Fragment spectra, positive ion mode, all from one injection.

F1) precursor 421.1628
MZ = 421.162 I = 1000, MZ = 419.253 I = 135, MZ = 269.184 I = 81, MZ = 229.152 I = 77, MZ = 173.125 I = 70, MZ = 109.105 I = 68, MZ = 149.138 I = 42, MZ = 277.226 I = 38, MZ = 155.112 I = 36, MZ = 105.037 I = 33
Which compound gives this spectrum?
Tentative composition C23H26NaO6+. This ion alone may not settle the call. RT 4.5 min.

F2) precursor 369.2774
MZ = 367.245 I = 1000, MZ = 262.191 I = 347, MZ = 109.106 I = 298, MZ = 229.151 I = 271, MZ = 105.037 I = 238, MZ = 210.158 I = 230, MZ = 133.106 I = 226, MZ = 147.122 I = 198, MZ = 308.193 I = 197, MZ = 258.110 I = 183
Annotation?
Tentative composition C25H37O2+. Some main peaks are unassigned, so the spectrum may be mixed. RT 4.5 min.

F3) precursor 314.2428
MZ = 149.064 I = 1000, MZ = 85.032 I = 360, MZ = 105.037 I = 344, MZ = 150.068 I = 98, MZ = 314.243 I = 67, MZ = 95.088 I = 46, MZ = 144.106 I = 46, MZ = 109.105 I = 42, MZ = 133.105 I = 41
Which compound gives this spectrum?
Tentative composition C18H33O4+. The selected precursor is its M+1 isotope peak. RT 4.7 min.

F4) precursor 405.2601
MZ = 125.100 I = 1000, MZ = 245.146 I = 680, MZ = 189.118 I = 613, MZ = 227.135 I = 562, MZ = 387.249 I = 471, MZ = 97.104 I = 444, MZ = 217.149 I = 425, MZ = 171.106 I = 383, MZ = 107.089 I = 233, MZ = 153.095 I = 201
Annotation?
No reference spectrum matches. Formula: undetermined. Losses from the precursor: H2O to 387.249. RT 4.7 min.

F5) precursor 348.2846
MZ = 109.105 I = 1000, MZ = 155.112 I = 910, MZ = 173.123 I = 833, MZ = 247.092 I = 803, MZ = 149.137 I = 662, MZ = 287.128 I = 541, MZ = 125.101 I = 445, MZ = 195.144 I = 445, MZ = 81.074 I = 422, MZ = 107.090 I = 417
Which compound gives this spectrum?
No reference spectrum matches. Formula: undetermined. RT 4.7 min.

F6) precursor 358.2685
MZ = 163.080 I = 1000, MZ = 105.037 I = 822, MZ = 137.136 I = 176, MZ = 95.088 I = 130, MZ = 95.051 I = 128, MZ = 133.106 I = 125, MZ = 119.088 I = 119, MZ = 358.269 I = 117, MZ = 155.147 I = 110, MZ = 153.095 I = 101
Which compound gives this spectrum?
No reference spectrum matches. Formula: undetermined. Fragments with one fitting formula: 95.088 C7H11+, 95.051 C6H7O+. RT 4.8 min.

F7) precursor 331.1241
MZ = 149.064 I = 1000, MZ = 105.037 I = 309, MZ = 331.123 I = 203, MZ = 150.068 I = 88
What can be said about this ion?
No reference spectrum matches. Tentative formulas, best first: C16H19N4O2S+ (score 0.11, explains 83%). RT 4.8 min.

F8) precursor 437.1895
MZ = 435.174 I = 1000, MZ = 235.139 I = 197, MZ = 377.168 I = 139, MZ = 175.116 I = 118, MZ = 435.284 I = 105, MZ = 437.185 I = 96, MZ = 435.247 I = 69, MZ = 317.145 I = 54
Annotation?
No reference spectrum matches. Tentative formulas, best first: C25H29N2O3S+ (score 0.11, explains 82%). Losses from the precursor: C2H4O2 to 377.168. RT 4.8 min.

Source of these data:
Organism: Homo sapiens
MS platform: maXis
Preparation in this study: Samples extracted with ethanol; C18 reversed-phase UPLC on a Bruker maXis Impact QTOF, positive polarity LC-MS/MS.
Sample metadata: method: C18 RP-UPLC maXis Impact positive mode; material: feces; clinical group: healthy late preterm infant
